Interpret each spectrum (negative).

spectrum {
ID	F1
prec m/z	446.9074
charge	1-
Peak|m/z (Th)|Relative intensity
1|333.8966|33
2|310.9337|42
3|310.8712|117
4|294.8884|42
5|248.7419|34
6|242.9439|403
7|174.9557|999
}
Likely inorganic or metal-containing ion. Estimated probability 0.80. RT = 1.3 min Energy setting: 25.

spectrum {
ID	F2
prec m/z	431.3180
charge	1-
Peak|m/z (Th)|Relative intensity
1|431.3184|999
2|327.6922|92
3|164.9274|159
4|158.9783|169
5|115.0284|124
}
Ion formula probably C27H43O4-. The spectrum may be mixed. RT = 1.3 min Energy setting: 25.

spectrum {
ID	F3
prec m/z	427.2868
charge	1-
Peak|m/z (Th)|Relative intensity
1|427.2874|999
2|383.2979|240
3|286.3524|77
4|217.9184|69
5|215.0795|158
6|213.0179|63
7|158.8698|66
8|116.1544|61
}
Ion formula probably C27H39O4-. RT = 1.4 min Energy setting: 25.

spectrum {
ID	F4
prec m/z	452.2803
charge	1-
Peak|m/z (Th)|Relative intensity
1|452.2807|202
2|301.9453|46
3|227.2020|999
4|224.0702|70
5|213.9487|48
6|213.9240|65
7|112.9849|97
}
Likely formula C21H44NO7P ([M-H]-, ion C21H43NO7P-). Class: Glycerophospholipids. Estimated probability 0.96. RT = 1.4 min Energy setting: 25.
Assigned peaks: 224.0702 C7H15NO5P-; 227.2020 C14H27O2-; 452.2807 C21H43NO7P- precursor
Candidates for C21H44NO7P [M-H]-, with the chance of each: CCCCCCCCCCCCCC(=O)OCC(O)COP(=O)(O)OCCN(C)C (30%); something else (70%)

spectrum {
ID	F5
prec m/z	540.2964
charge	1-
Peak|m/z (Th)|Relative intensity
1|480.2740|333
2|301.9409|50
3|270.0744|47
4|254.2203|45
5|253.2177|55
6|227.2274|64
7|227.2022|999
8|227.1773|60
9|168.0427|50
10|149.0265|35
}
Tentatively the lipid PE 18:0 (C23H46NO8P, [M+HCOO]-). Estimated probability 0.63. RT = 1.4 min Energy setting: 25.
Assigned peaks: 168.0427 C4H11NO4P-; 227.2022 C14H27O2-; 253.2177 C16H29O2-; 480.2740 C22H43NO8P- (C2H4O2 lost)

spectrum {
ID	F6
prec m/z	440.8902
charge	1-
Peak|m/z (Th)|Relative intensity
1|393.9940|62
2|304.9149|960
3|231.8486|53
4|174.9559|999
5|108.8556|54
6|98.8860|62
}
Likely inorganic or metal-containing ion. Estimated probability 0.65. RT = 1.4 min Energy setting: 25.

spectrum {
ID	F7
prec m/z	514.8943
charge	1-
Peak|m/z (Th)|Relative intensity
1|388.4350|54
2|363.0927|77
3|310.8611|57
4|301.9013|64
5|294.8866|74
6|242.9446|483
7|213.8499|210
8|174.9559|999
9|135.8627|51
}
Likely inorganic or metal-containing ion. Estimated probability 0.65. RT = 1.4 min Energy setting: 25.

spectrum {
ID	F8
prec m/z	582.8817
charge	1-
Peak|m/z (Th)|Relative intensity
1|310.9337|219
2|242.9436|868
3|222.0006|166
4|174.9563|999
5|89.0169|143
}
Likely inorganic or metal-containing ion. Estimated probability 0.80. RT = 1.4 min Energy setting: 25.

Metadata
Organism or sample type: Homo sapiens
Mass spectrometer: ABI Sciex 6600 TripleTOF
Study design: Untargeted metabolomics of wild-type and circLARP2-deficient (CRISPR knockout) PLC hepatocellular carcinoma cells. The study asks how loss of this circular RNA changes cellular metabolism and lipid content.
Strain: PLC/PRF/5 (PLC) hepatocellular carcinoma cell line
Genotype: circLARP2 knockout
Material: Cultured cells
This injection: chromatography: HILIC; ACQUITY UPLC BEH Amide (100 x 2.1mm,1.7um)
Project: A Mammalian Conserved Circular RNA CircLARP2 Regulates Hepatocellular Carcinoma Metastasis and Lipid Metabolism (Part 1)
